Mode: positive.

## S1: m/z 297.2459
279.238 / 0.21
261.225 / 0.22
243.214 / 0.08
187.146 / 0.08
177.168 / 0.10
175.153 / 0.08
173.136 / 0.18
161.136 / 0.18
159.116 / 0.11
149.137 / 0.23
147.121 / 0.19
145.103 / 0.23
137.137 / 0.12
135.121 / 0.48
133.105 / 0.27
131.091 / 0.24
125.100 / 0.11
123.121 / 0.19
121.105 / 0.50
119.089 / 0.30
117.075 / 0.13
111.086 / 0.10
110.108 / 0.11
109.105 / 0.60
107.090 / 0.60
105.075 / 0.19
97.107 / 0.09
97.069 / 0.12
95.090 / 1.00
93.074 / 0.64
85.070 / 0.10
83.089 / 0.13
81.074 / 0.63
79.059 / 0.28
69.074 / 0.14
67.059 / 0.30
Tentative composition C18H33O3+. A better scan would help confirm this. Much of the strong signal is not assigned to this ion. It comes off at 343 s.

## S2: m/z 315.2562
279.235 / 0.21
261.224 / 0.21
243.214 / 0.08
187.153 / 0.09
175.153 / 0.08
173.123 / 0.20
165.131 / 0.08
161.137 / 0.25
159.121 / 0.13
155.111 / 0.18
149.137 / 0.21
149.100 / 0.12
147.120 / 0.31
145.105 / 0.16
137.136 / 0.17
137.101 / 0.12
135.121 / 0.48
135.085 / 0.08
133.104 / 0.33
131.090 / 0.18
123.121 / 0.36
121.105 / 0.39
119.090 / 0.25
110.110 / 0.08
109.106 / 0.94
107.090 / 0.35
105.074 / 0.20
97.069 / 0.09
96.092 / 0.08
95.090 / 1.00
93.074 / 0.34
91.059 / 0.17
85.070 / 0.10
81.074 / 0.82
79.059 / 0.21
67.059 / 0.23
Likely formula C18H34O4 ([M+H]+, ion C18H35O4+). Much of the strong signal is not assigned to this ion. It comes off at 343 s.

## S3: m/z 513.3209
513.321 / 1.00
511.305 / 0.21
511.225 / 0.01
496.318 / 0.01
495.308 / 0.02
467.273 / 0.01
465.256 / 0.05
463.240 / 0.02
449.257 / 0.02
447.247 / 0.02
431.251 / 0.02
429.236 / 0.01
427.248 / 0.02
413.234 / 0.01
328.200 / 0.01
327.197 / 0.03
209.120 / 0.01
Likely formula C29H46O6 ([M+Na]+, ion C29H46NaO6+). It comes off at 345 s.

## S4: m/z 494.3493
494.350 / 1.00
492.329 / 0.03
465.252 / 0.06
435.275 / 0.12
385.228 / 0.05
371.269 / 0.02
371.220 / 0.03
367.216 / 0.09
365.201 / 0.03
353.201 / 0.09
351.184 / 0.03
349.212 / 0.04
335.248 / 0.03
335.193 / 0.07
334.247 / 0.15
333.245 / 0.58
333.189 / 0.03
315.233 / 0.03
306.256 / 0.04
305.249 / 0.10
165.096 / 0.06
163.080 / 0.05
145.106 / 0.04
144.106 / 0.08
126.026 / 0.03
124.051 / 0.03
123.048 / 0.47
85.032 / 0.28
Tentative composition C28H48NO6+. A better scan would help confirm this. It comes off at 346 s.

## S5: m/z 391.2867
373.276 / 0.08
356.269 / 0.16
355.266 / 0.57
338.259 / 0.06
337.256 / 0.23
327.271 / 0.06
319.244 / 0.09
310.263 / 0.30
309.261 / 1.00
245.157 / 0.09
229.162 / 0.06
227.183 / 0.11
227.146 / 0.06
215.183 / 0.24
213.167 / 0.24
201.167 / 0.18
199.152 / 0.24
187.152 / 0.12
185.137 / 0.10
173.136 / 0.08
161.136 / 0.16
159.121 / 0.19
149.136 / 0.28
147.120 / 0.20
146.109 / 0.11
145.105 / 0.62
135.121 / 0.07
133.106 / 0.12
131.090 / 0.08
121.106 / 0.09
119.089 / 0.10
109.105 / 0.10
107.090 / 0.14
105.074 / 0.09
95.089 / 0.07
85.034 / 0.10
Composition C24H39O4+; not identified further. A better scan would help confirm this. Much of the strong signal is not assigned to this ion. It comes off at 346 s.

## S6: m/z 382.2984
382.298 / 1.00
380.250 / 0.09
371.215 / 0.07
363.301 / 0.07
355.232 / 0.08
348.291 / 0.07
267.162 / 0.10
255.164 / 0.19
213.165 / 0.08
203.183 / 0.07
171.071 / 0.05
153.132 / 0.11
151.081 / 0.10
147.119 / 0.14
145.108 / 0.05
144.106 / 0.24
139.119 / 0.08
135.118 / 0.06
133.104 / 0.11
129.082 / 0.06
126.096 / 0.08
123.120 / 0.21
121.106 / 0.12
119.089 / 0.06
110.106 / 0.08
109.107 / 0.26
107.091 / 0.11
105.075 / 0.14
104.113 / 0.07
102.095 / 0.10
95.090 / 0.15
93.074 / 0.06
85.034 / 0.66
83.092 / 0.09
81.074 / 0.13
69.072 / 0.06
Tentative composition C22H40NO4+. A better scan would help confirm this. Much of the strong signal is not assigned to this ion. It comes off at 347 s.

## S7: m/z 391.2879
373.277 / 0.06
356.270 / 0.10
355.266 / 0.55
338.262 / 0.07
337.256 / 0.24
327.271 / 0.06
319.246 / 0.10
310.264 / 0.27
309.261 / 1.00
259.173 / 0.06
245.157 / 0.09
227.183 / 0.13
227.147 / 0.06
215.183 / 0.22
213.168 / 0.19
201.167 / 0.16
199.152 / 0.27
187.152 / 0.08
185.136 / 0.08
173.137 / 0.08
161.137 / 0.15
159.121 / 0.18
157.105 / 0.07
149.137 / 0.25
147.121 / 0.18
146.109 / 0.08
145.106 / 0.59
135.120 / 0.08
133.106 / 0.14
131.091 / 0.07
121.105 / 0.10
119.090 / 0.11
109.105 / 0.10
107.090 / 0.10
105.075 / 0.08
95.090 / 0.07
Composition C24H39O4+; not identified further. A better scan would help confirm this. Much of the strong signal is not assigned to this ion. It comes off at 348 s.

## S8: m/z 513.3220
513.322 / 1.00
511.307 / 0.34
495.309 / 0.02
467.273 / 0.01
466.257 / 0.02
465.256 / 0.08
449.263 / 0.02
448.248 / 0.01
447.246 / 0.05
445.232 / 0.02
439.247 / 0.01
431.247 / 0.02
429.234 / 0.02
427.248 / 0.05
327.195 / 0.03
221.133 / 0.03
Tentative composition C29H46NaO6+. A better scan would help confirm this. It comes off at 350 s.

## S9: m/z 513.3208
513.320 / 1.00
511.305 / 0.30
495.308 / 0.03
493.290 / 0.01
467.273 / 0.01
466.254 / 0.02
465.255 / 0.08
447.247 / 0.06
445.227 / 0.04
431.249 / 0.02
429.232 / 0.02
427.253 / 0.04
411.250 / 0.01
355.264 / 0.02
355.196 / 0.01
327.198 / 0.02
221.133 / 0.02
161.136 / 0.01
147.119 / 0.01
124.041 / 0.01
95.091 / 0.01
Tentative composition C29H46NaO6+. A better scan would help confirm this. It comes off at 352 s.

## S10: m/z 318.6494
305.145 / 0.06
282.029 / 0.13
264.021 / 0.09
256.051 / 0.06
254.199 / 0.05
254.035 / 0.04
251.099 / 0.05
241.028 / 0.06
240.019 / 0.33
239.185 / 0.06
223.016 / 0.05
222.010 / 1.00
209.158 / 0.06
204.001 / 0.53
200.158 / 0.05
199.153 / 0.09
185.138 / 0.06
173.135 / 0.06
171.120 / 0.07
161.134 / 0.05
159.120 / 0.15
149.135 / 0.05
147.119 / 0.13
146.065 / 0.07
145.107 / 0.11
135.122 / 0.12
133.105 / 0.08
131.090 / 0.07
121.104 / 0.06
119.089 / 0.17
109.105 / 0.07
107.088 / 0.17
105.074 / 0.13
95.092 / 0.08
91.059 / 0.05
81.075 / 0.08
No annotation. It comes off at 354 s.

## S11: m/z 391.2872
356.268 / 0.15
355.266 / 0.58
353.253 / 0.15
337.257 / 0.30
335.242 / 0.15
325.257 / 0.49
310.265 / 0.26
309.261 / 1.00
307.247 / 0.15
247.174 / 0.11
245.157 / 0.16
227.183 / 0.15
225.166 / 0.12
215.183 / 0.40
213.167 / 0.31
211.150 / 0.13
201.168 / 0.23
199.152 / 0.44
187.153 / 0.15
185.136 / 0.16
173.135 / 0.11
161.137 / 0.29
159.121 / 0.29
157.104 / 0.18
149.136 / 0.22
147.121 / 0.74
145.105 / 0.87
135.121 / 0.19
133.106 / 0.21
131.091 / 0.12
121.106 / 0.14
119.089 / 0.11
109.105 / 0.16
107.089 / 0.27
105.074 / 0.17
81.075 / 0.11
Composition C24H39O4+; not identified further. A better scan would help confirm this. Much of the strong signal is not assigned to this ion. It comes off at 354 s.

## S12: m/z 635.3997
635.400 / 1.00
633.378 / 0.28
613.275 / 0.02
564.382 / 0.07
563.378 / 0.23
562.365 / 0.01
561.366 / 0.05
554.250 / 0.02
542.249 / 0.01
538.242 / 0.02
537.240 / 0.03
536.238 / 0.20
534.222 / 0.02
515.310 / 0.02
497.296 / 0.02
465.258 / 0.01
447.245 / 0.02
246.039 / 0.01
Composition C30H60NaO12+; not identified further. Another ion of the same compound would help confirm this. It comes off at 355 s.

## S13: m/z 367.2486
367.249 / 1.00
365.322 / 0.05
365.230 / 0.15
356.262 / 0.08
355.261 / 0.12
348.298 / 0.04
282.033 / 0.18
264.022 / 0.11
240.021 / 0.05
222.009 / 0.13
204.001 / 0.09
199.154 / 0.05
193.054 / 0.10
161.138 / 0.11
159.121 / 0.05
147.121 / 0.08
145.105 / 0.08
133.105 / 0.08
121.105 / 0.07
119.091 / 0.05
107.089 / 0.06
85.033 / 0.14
Tentative composition C21H35O5+. A better scan would help confirm this. It comes off at 358 s.

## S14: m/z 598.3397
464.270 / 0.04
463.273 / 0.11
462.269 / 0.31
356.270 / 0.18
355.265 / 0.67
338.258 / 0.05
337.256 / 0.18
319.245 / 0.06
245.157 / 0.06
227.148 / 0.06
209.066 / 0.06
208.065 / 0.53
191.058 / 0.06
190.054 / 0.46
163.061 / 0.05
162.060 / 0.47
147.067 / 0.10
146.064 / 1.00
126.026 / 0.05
Ranked ion formulas (unconfirmed): C31H52NO8S+ 0.08. It comes off at 358 s.

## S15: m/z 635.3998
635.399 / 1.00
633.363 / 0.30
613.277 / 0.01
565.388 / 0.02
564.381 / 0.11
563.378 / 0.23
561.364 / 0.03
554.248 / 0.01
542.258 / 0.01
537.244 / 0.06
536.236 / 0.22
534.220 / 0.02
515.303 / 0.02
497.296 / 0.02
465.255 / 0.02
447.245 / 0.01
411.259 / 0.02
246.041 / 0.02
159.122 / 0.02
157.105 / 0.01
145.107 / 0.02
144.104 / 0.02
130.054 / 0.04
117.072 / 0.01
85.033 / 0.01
Tentative composition C30H60NaO12+. Another ion of the same compound would help confirm this. It comes off at 359 s.

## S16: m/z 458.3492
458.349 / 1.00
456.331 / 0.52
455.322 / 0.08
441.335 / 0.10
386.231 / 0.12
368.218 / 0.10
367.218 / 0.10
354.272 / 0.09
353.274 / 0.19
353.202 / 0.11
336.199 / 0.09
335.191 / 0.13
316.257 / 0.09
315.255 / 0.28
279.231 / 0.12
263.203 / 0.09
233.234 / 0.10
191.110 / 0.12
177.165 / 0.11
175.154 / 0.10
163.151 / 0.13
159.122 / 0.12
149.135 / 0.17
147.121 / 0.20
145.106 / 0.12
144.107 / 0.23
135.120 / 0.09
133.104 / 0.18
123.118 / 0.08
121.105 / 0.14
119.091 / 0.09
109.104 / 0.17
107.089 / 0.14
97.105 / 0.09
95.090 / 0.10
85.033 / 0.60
Tentative composition C25H48NO6+. Much of the strong signal is not assigned to this ion. It comes off at 360 s.

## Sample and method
Species: Mus musculus
Acquired on: impact
Time: day 14 post-infection
Extract: 50% methanol
Infection phase: post
Latitude and longitude as deposited: 32.84 N, 117.26 W
Material: feces
Health: healthy
Method: LC-MS C18 positive ESI, maXis Impact
Treatment: uninfected control
MassIVE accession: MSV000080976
